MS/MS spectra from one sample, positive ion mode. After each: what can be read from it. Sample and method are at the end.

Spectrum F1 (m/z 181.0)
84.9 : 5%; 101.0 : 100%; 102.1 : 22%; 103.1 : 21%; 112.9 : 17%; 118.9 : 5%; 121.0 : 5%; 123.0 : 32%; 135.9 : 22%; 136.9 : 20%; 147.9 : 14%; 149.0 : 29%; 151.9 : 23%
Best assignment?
Reads as inorganic or metal-containing ion. (p = 0.65). tR 7.4 min.

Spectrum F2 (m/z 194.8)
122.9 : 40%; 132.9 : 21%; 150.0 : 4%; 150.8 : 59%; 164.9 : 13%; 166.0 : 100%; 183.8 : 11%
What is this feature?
Reads as inorganic or metal-containing ion. (p = 0.65). tR 8.0 min.

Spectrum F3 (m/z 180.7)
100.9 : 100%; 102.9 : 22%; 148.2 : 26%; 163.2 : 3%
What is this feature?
Reads as inorganic or metal-containing ion. (p = 0.65). tR 13.5 min.

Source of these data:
Organism or sample type: Mus musculus
Instrument: LTQ FT
Preparation in this study: Tissue sections analysed by nanospray desorption electrospray ionization (nanoDESI) on LTQ FT with data-dependent acquisition; various spray solvents (methanol, acetonitrile, acetone, ethyl acetate) and m/z ranges.
Sample: material: trunk tissue section
Study: mouse embryo tissue section nanoDESI data dependent collection
MassIVE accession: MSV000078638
